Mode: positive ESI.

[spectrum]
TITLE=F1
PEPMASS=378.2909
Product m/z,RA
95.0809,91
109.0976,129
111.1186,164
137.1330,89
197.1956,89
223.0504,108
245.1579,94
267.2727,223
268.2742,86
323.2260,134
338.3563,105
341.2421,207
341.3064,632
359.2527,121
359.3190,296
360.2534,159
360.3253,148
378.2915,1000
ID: Fragments with one fitting formula: 137.1330 C10H17+. No formula scored well. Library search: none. Retention 10.7 min.

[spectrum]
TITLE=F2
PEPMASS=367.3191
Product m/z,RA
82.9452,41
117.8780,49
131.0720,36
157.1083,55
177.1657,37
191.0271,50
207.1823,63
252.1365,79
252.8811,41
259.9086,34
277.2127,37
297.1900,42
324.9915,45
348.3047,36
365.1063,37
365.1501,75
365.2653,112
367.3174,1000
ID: Best ion formula, uncertain: C21H44NaO3+. A better scan would help confirm this. Retention 11.2 min.

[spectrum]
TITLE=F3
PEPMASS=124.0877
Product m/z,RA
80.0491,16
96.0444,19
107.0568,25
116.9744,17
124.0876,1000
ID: Ion formula C6H10N3+; adduct and structure open. A better scan would help confirm this. Retention 11.4 min.

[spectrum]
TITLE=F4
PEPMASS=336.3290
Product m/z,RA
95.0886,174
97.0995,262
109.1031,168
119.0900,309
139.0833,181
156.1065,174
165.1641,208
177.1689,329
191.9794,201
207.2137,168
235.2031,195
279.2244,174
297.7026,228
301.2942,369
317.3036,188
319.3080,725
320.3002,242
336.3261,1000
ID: Best ion formula, uncertain: C22H42NO+. A better scan would help confirm this. Retention 10.9 min.

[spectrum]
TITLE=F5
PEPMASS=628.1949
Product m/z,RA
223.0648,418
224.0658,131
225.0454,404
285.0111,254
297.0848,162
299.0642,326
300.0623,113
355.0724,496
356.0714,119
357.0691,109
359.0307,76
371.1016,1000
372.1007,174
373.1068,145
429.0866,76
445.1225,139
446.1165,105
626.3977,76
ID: Reads as siloxane background ion. Confidence 0.95. Retention 11.4 min.

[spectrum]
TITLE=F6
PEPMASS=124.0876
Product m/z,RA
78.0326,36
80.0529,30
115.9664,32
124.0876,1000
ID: Ion formula C6H10N3+; adduct and structure open. A better scan would help confirm this. Retention 11.3 min.

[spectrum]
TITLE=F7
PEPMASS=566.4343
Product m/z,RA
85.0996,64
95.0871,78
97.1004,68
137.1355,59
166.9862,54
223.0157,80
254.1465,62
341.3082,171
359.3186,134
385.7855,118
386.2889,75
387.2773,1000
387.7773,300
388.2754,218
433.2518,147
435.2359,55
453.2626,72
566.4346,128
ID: Fragments with one fitting formula: 97.1004 C7H13+, 95.0871 C7H11+, 85.0996 C6H13+. No formula scored well. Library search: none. Retention 10.7 min.

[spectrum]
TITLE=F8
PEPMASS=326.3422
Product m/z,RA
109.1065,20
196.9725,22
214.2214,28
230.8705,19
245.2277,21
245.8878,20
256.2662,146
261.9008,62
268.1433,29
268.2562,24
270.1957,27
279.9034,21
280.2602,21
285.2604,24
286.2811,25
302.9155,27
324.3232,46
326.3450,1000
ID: Best ion formula, uncertain: C21H44NO+. A better scan would help confirm this. Retention 11.2 min.

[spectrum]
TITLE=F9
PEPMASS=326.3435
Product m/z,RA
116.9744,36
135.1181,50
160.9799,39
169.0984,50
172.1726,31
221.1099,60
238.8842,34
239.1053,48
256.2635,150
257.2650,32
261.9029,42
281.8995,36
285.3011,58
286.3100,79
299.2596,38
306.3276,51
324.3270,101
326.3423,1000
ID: Best ion formula, uncertain: C21H44NO+. A better scan would help confirm this. Retention 11.3 min.

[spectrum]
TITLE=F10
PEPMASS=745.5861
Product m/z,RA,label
184.0754,298,C12H10NO+
254.1454,169,
267.2665,218,C18H35O+
341.3116,267,
381.2986,406,
382.3047,1000,C19H45NO4P+
383.3038,885,
384.3083,257,
387.2784,506,
388.2773,210,
388.7799,215,
433.2478,438,C20H38N2O6P+
507.2855,246,
564.9250,195,
566.4312,940,
566.9339,808,
567.4341,423,
567.9294,257,
ID: Best ion formula, uncertain: C41H82N2O7P+. A better scan would help confirm this. Confidence 0.71. Retention 10.7 min.

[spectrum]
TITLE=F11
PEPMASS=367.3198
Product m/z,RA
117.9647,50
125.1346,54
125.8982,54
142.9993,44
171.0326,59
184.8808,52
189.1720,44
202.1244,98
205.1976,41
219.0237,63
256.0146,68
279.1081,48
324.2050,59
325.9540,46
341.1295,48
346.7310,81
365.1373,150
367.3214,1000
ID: Best ion formula, uncertain: C21H44NaO3+. A better scan would help confirm this. Retention 11.2 min.

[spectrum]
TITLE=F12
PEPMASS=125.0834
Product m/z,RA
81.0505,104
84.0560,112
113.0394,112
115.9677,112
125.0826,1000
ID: Best ion formula, uncertain: C5H9N4+. A better scan would help confirm this. Retention 10.8 min.

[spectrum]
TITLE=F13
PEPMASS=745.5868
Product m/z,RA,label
109.1048,140,
184.0745,438,
341.3082,463,
381.3016,757,
382.3028,1000,
383.3050,896,
384.3092,215,
387.2798,635,
387.7763,509,
388.2805,161,
433.2458,151,C20H38N2O6P+
435.2393,156,
507.2879,187,
566.4311,640,
566.9384,533,
567.4307,438,
567.9285,210,
568.4308,157,C29H63NO7P+ loss of C12H19N
ID: Best ion formula, uncertain: C41H82N2O7P+. A better scan would help confirm this. Confidence 0.70. Retention 10.7 min.

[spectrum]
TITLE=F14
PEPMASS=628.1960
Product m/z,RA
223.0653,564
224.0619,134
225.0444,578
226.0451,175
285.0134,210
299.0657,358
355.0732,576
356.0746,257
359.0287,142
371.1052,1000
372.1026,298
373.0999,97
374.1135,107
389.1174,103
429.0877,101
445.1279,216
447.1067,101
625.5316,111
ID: Reads as siloxane background ion. Confidence 0.95. Retention 11.4 min.

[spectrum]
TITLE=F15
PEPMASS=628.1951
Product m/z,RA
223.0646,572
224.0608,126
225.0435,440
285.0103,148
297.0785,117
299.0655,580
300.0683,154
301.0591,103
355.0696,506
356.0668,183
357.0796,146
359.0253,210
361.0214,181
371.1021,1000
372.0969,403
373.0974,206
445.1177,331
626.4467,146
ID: Reads as siloxane background ion. Confidence 0.95. Retention 11.4 min.

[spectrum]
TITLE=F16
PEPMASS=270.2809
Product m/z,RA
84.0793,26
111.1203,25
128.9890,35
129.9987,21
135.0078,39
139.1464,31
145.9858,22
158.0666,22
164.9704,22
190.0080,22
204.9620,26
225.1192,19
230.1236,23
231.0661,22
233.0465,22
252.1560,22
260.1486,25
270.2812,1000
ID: Best ion formula, uncertain: C17H36NO+. A better scan would help confirm this. Retention 11.2 min.

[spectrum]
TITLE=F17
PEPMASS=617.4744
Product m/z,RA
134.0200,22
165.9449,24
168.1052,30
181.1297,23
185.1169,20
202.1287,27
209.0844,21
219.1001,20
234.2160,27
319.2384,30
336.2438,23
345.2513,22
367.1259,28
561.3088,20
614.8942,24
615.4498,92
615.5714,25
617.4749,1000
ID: Best ion formula, uncertain: C36H66NaO6+. A better scan would help confirm this. Retention 11.3 min.

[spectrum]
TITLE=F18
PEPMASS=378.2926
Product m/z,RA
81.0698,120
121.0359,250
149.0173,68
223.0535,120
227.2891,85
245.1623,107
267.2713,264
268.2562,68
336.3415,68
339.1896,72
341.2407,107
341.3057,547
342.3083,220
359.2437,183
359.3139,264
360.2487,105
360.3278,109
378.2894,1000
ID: No formula scored well. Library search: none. Retention 10.7 min.

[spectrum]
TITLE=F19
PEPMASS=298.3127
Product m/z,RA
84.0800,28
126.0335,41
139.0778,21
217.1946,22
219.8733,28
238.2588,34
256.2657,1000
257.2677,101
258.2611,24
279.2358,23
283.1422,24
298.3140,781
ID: Losses from the precursor: C3H6 to 256.2657. Tentative formulas, best first: C19H40NO+ 0.43. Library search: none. Retention 10.8 min.

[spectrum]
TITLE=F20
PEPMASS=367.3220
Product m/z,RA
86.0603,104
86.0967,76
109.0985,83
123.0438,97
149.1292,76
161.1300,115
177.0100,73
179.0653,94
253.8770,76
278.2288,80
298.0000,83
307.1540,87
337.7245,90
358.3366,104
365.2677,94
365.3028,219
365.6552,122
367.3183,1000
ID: Fragments with one fitting formula: 86.0967 C5H12N+, 86.0603 C4H8NO+. No formula scored well. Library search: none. Retention 11.2 min.

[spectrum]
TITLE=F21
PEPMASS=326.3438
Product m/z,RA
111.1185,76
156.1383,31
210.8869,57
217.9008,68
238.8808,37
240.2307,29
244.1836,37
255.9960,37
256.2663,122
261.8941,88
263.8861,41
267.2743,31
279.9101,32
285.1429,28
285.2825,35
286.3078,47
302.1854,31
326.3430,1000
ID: Best ion formula, uncertain: C21H44NO+. A better scan would help confirm this. Retention 11.2 min.

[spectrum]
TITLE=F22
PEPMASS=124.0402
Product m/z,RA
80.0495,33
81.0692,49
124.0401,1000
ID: Ion formula C6H6NO2+; adduct and structure open. A better scan would help confirm this. Retention 10.8 min.

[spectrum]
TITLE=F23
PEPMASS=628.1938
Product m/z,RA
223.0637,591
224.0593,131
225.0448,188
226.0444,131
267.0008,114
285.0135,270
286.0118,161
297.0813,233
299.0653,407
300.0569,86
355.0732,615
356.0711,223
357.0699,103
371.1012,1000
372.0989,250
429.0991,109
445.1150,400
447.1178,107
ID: Reads as siloxane background ion. Confidence 0.95. Retention 11.4 min.

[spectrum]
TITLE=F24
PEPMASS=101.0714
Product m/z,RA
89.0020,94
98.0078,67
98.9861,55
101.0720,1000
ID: Best ion formula, uncertain: C4H9N2O+. Retention 11.5 min.

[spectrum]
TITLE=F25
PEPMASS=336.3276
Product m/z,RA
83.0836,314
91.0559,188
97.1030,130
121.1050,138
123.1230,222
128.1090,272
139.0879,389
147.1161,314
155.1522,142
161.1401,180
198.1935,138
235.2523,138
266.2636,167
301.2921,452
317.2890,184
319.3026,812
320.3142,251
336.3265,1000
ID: Best ion formula, uncertain: C22H42NO+. A better scan would help confirm this. Retention 10.8 min.

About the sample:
Source: Mus musculus
MS platform: maXis
Preparation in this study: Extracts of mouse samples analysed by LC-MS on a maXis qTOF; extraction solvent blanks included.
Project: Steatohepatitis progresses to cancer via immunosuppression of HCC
Tags: HCC, NAFLD, NASH
